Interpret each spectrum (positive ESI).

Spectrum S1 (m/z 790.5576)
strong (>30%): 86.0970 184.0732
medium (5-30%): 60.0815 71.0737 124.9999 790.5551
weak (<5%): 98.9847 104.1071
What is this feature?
Tentatively the lipid PC 34:2;O2 (C42H80NO10P, [M+H]+). RT 12.4 min.
Assigned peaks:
  m/z 790.5551 C42H81NO10P+ (precursor)
  m/z 184.0732 C5H15NO4P+
  m/z 124.9999 C2H6O4P+
  m/z 104.1071 C5H14NO+
  m/z 86.0970 C5H12N+
  m/z 60.0815 C3H10N+

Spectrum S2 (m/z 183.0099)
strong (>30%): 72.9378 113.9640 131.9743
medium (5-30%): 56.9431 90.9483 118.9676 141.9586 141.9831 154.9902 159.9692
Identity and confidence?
Reads as inorganic or metal-containing ion. RT 12.5 min.

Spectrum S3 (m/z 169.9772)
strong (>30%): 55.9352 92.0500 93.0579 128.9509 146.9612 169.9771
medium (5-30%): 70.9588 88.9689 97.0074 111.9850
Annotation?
Reads as inorganic or metal-containing ion. RT 12.5 min.

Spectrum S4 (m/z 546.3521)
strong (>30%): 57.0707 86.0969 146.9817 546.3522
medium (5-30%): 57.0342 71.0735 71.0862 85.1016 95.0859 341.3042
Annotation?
C26H54NNaO7P+; most likely C26H54NO7P as [M+Na]+. No structure assigned. RT 12.5 min.
Assigned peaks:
  m/z 546.3522 C26H54NNaO7P+ (precursor)
  m/z 146.9817 C2H5NaO4P+
  m/z 95.0859 C7H11+
  m/z 86.0969 C5H12N+
  m/z 85.1016 C6H13+
  m/z 71.0862 C5H11+
  m/z 57.0707 C4H9+
  m/z 57.0342 C3H5O+

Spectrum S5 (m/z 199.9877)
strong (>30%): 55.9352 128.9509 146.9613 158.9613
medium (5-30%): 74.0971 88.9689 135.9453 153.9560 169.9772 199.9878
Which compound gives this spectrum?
Reads as inorganic or metal-containing ion. RT 12.6 min.

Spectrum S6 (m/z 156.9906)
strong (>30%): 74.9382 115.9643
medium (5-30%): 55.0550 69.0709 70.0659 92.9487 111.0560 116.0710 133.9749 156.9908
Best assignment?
Reads as inorganic or metal-containing ion. RT 12.6 min.

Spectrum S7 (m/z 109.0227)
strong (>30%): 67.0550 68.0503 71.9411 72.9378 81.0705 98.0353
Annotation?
Reads as inorganic or metal-containing ion. A better scan would help confirm this. RT 12.6 min.

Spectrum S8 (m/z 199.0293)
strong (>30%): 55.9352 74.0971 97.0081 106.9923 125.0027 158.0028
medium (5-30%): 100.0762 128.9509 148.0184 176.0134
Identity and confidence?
Unknown. RT 12.6 min.

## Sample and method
Organism or sample type: Mus musculus
Instrument: Q Exactive
Preparation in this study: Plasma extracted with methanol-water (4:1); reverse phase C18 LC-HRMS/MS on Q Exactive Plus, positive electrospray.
This injection: material: blood plasma; strain: C57Bl/6j; treatment: control diet; health: healthy; method: C18 positive, Q Exactive Plus; extract: methanol-water (4:1)
Project: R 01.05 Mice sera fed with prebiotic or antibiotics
